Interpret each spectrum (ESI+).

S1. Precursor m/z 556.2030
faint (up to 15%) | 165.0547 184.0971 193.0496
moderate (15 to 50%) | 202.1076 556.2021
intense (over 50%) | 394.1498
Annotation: Likely formula C25H33NO13 ([M+H]+, ion C25H34NO13+). (p = 0.77). Eluted at 201 s.
Annotated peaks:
  165.0547 C9H9O3+
  184.0971 C9H14NO3+
  193.0496 C10H9O4+
  202.1076 C9H16NO4+
  394.1498 C19H24NO8+
  556.2021 C25H34NO13+ (precursor)

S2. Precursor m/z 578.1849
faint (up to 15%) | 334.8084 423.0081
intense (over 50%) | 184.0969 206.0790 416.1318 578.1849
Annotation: Ion formula probably C25H33NNaO13+. (p = 0.68). Eluted at 202 s.
Annotated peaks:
  184.0969 C9H14NO3+
  206.0790 C9H13NNaO3+
  416.1318 C19H23NNaO8+
  578.1849 C25H33NNaO13+ (precursor)

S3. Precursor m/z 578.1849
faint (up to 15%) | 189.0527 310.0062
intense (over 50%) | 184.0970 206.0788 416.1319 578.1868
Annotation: Ion formula probably C25H33NNaO13+. (p = 0.68). Eluted at 202 s.
Annotated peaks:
  184.0970 C9H14NO3+
  206.0788 C9H13NNaO3+
  416.1319 C19H23NNaO8+
  578.1868 C25H33NNaO13+ (precursor)

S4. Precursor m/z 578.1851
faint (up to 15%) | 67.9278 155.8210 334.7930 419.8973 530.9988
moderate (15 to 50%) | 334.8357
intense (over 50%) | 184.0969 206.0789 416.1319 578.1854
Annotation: Ion formula probably C25H33NNaO13+. (p = 0.68). Eluted at 203 s.
Annotated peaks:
  184.0969 C9H14NO3+
  206.0789 C9H13NNaO3+
  416.1319 C19H23NNaO8+
  578.1854 C25H33NNaO13+ (precursor)

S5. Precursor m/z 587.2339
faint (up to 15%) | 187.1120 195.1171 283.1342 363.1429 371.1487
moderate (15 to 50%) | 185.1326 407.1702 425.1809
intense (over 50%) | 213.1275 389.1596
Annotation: Likely formula C27H38O14 ([M+H]+, ion C27H39O14+). (p = 0.73). Eluted at 204 s.
Annotated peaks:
  185.1326 C14H17+
  187.1120 C13H15O+
  195.1171 C15H15+
  213.1275 C15H17O+
  363.1429 C19H23O7+
  389.1596 C21H25O7+
  407.1702 C21H27O8+
  425.1809 C21H29O9+

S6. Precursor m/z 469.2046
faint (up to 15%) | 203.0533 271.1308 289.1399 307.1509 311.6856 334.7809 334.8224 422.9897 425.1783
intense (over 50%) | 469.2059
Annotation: Likely formula C21H34O10 ([M+Na]+, ion C21H34NaO10+). (p = 0.89). Eluted at 204 s.
Annotated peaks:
  203.0533 C6H12NaO6+
  271.1308 C15H20NaO3+
  289.1399 C15H22NaO4+
  307.1509 C15H24NaO5+
  425.1783 C19H30NaO9+ (loss of C2H4O)
  469.2059 C21H34NaO10+ (precursor)

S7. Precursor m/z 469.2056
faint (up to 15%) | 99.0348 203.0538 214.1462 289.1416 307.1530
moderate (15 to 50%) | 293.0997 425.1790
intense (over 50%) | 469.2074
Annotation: Likely formula C21H34O10 ([M+Na]+, ion C21H34NaO10+). This scan alone may not settle the call. (p = 0.89). Eluted at 208 s.
Annotated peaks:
  203.0538 C6H12NaO6+
  289.1416 C15H22NaO4+
  293.0997 C13H18NaO6+
  307.1530 C15H24NaO5+
  469.2074 C21H34NaO10+ (precursor)

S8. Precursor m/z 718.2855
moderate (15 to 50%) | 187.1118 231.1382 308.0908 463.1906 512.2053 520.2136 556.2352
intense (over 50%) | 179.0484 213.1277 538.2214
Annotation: Losses from the precursor: C6H10O5 to 556.2352, C6H12O6 to 538.2214. Formula: undetermined. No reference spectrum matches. Eluted at 211 s.

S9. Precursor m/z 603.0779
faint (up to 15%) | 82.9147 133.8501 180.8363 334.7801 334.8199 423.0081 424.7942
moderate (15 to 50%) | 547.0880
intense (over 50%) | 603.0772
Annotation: Reads as inorganic or metal-containing ion. (p = 0.65). Eluted at 213 s.

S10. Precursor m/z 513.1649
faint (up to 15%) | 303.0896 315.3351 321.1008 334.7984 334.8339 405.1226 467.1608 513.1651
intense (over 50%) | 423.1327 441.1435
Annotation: Tentative formulas, best first: C29H25N2O7+ 0.43; C25H31NaO8P+ 0.26; C21H29N4O9S+ 0.08. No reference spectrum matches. Eluted at 220 s.

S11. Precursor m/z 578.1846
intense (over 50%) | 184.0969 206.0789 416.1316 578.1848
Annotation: Ion formula probably C25H33NNaO13+. (p = 0.68). Eluted at 220 s.
Annotated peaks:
  184.0969 C9H14NO3+
  206.0789 C9H13NNaO3+
  416.1316 C19H23NNaO8+
  578.1848 C25H33NNaO13+ (precursor)

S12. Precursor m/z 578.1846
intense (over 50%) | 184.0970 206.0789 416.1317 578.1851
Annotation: Ion formula probably C25H33NNaO13+. (p = 0.68). Eluted at 222 s.
Annotated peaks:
  184.0970 C9H14NO3+
  206.0789 C9H13NNaO3+
  416.1317 C19H23NNaO8+
  578.1851 C25H33NNaO13+ (precursor)

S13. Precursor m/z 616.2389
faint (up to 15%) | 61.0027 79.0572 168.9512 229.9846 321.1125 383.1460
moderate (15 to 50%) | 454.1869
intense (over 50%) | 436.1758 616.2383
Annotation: Ion formula probably C31H38NO12+. (p = 0.61). Eluted at 226 s.
Annotated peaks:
  321.1125 C20H17O4+
  436.1758 C25H26NO6+
  454.1869 C25H28NO7+
  616.2383 C31H38NO12+ (precursor)

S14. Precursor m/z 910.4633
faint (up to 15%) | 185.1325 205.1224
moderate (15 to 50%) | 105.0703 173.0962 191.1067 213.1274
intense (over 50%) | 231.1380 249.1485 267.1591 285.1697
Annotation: Ion formula probably C42H72NO20+. This ion alone may not settle the call. (p = 0.70). Eluted at 230 s.
Annotated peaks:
  105.0703 C8H9+
  173.0962 C12H13O+
  185.1325 C14H17+
  191.1067 C12H15O2+
  205.1224 C13H17O2+
  213.1274 C15H17O+
  231.1380 C15H19O2+
  249.1485 C15H21O3+
  267.1591 C15H23O4+
  285.1697 C15H25O5+

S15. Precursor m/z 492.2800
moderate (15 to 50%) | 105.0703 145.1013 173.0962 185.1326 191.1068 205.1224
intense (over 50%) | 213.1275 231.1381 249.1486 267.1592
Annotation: Ion formula probably C23H42NO10+. (p = 0.51). Eluted at 231 s.
Annotated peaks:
  105.0703 C8H9+
  145.1013 C11H13+
  173.0962 C12H13O+
  185.1326 C14H17+
  191.1068 C12H15O2+
  205.1224 C13H17O2+
  213.1275 C15H17O+
  231.1381 C15H19O2+
  249.1486 C15H21O3+
  267.1592 C15H23O4+

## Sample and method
Source: Arnoglossum plantagineum
MS platform: Orbitrap Fusion
Material: flower
Setting: botanical garden, adult live plants
Dataset: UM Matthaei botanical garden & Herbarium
